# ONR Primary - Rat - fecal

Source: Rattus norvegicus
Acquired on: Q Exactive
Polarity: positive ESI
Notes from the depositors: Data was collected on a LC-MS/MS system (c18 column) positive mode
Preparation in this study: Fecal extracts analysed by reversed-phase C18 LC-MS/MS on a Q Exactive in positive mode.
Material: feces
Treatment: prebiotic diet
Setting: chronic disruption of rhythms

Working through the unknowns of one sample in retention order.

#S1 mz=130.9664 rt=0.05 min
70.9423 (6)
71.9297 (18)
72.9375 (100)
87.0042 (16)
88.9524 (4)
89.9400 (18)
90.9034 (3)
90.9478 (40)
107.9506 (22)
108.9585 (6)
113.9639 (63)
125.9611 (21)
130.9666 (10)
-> Reads as inorganic or metal-containing ion.

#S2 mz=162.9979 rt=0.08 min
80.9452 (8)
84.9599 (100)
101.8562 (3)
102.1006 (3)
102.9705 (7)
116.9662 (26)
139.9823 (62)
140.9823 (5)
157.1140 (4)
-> Reads as inorganic or metal-containing ion. This scan alone may not settle the call.

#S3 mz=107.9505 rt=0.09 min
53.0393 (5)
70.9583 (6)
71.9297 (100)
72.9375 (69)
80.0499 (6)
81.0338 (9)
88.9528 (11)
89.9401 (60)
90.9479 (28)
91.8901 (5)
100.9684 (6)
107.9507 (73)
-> Reads as inorganic or metal-containing ion.

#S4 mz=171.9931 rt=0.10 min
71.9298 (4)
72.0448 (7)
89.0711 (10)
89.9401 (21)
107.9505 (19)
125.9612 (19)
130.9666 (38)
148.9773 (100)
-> Reads as inorganic or metal-containing ion.

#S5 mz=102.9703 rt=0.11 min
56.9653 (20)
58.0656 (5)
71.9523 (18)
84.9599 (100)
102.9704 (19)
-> Reads as inorganic or metal-containing ion.

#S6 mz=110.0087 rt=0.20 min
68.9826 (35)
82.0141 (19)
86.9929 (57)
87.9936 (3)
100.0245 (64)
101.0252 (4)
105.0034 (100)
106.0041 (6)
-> Likely magnesium adduct ion: MgC3H4NO2+.

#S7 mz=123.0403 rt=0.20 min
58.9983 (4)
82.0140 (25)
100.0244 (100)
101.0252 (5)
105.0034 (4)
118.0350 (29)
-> Likely magnesium adduct ion: MgC4H7N2O+.

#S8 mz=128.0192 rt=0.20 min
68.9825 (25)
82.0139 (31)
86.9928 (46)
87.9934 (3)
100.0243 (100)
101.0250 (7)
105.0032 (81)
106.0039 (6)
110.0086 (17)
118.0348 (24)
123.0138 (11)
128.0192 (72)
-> Likely magnesium adduct ion: MgC3H6NO3+.

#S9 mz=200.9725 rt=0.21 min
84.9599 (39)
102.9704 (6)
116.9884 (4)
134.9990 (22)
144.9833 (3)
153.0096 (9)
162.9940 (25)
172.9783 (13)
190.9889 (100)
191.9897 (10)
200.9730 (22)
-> Likely calcium adduct ion: CaC8H3NO3+.

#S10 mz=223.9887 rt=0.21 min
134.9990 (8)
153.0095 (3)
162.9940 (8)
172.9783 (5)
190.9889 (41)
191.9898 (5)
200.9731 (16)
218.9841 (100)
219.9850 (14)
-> Reads as metal adduct ion.

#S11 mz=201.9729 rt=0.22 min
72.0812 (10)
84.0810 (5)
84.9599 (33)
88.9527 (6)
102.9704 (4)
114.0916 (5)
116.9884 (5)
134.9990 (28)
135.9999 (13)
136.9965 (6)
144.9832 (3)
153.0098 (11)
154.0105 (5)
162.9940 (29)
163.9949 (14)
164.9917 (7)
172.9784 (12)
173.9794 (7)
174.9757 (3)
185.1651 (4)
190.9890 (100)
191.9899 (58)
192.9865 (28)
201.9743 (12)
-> Likely calcium adduct ion: CaC9H5NCl+.

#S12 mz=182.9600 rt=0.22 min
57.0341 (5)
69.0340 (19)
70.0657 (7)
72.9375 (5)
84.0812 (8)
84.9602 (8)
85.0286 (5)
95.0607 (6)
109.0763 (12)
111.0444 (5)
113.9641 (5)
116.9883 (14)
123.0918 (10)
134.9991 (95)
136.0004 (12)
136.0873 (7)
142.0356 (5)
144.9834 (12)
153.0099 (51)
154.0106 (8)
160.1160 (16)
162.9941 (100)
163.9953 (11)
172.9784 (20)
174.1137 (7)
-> No annotation.

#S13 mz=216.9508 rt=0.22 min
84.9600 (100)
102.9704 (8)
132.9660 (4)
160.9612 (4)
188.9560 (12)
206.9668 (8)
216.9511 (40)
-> Reads as inorganic or metal-containing ion.

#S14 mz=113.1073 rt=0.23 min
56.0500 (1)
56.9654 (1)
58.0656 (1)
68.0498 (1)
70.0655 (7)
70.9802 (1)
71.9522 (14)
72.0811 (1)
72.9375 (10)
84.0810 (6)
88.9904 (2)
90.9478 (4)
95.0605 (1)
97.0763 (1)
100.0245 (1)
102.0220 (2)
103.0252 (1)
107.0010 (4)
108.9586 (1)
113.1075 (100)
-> Fragments: 84.0810 C5H10N+, 70.0655 C4H8N+. Ion C6H13N2+, likely [M+H]+ of C6H12N2; structure open.

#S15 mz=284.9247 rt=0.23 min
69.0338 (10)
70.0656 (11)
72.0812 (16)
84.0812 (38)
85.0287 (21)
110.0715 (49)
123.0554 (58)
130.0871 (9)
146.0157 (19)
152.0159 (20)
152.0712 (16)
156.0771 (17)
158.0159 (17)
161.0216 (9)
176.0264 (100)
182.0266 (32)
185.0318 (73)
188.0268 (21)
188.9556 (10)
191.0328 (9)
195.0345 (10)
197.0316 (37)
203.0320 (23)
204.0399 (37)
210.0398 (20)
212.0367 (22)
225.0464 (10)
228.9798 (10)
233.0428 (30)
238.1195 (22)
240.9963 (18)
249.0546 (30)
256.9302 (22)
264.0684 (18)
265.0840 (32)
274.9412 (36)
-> Neutral losses: CO to 256.9302. Fragments with one fitting formula: 84.0812 C5H10N+, 72.0812 C4H10N+, 70.0656 C4H8N+, 69.0338 C4H5O+. Often a marker: 84.0812 (lysine or pipecolate immonium); isomers are possible.

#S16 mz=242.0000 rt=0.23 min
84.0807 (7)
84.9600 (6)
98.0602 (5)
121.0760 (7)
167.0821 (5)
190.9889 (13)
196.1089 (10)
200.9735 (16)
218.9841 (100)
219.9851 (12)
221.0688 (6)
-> Reads as inorganic or metal-containing ion.
